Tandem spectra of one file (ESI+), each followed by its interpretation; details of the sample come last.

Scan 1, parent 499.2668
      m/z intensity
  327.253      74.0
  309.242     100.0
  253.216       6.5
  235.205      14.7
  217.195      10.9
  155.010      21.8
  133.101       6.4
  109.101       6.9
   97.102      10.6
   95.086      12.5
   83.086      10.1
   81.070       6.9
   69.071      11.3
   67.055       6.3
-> Tentatively the lipid LPG 16:1;O (C22H43O10P, [M+H]+). RT 6.5 min.
Assigned peaks: 67.055 C5H7+; 69.071 C5H9+; 81.070 C6H9+; 83.086 C6H11+; 95.086 C7H11+; 97.102 C7H13+; 109.101 C8H13+; 133.101 C10H13+; 155.010 C3H8O5P+; 217.195 C16H25+; 235.205 C16H27O+; 253.216 C16H29O2+; 309.242 C19H33O3+; 327.253 C19H35O4+

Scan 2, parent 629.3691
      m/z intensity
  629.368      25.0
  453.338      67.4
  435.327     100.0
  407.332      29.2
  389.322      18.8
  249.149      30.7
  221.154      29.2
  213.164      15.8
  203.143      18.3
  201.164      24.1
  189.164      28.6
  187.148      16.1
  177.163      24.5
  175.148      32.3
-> Best ion formula, uncertain: C36H53O9+. RT 6.5 min.
Assigned peaks: 175.148 C13H19+; 177.163 C13H21+; 187.148 C14H19+; 189.164 C14H21+; 201.164 C15H21+; 203.143 C14H19O+; 213.164 C16H21+; 221.154 C14H21O2+; 249.149 C15H21O3+; 407.332 C29H43O+; 435.327 C30H43O2+; 453.338 C30H45O3+; 629.368 C36H53O9+ (precursor)

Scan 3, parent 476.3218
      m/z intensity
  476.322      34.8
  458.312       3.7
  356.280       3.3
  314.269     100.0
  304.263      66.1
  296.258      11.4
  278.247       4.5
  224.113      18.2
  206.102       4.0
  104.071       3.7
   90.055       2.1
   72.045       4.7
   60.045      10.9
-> Mass differences fit C6H10O5 to 314.269, C6H12O6 to 296.258. Tentative formulas, best first: C24H46NO8+ (score 0.86, explains 78%). The first would be C24H45NO8 as [M+H]+. If C24H46NO8+: peaks explained: 314.269 C18H36NO3+, 296.258 C18H34NO2+, 278.247 C18H32NO+, 224.113 C8H18NO6+, 72.045 C3H6NO+, 60.045 C2H6NO+. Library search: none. RT 6.5 min.

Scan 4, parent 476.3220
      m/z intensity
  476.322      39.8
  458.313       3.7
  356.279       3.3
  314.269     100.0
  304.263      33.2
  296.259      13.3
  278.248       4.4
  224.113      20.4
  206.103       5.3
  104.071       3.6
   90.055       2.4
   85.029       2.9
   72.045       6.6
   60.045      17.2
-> Mass differences fit C6H10O5 to 314.269, C6H12O6 to 296.259. Tentative formulas, best first: C24H46NO8+ (score 0.86, explains 81%). The first would be C24H45NO8 as [M+H]+. If C24H46NO8+: assigned ions: 314.269 C18H36NO3+, 296.259 C18H34NO2+, 278.248 C18H32NO+, 224.113 C8H18NO6+, 206.103 C8H16NO5+, 72.045 C3H6NO+, 60.045 C2H6NO+. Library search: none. RT 6.5 min.

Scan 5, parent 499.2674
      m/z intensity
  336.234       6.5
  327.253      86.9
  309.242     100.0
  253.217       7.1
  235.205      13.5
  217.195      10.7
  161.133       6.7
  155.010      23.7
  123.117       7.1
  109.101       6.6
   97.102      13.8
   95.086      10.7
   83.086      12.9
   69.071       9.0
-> Tentatively the lipid LPG 16:1;O (C22H43O10P, [M+H]+). RT 6.6 min.
Assigned peaks: 69.071 C5H9+; 83.086 C6H11+; 95.086 C7H11+; 97.102 C7H13+; 109.101 C8H13+; 123.117 C9H15+; 155.010 C3H8O5P+; 161.133 C12H17+; 217.195 C16H25+; 235.205 C16H27O+; 253.217 C16H29O2+; 309.242 C19H33O3+; 327.253 C19H35O4+

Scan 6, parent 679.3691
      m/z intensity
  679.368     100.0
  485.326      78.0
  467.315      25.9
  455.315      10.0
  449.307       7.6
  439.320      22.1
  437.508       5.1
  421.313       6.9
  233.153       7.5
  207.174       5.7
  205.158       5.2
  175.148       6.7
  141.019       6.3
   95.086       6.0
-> C36H55O12+; most likely C36H54O12 as [M+H]+. No structure assigned. RT 6.5 min.
Assigned peaks: 95.086 C7H11+; 141.019 C6H5O4+; 175.148 C13H19+; 205.158 C14H21O+; 207.174 C14H23O+; 233.153 C15H21O2+; 439.320 C29H43O3+; 449.307 C30H41O3+; 455.315 C29H43O4+; 467.315 C30H43O4+; 485.326 C30H45O5+; 679.368 C36H55O12+ (precursor)

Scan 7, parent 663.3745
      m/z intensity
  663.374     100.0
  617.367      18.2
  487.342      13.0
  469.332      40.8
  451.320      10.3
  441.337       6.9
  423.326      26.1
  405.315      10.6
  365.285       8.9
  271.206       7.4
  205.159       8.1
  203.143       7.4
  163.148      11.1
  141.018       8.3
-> C36H55O11+; most likely C36H54O11 as [M+H]+. No structure assigned. RT 6.6 min.
Assigned peaks: 141.018 C6H5O4+; 163.148 C12H19+; 203.143 C14H19O+; 205.159 C14H21O+; 271.206 C19H27O+; 365.285 C26H37O+; 405.315 C29H41O+; 423.326 C29H43O2+; 441.337 C29H45O3+; 451.320 C30H43O3+; 469.332 C30H45O4+; 487.342 C30H47O5+; 617.367 C35H53O9+ (CH2O2 lost); 663.374 C36H55O11+ (precursor)

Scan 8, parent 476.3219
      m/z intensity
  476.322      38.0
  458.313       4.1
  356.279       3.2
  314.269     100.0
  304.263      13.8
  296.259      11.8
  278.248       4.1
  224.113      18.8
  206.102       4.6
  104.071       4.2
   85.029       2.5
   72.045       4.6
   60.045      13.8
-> Mass differences fit C6H10O5 to 314.269, C6H12O6 to 296.259. Tentative formulas, best first: C24H46NO8+ (score 0.86, explains 66%). The first would be C24H45NO8 as [M+H]+. If C24H46NO8+: peaks explained: 314.269 C18H36NO3+, 296.259 C18H34NO2+, 278.248 C18H32NO+, 224.113 C8H18NO6+, 206.102 C8H16NO5+, 104.071 C4H10NO2+, 72.045 C3H6NO+, 60.045 C2H6NO+. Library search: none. RT 6.6 min.

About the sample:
Sample origin: Sesbania emerus
Instrument: Orbitrap Fusion
This injection: setting: botanical garden, adult live plants
Dataset: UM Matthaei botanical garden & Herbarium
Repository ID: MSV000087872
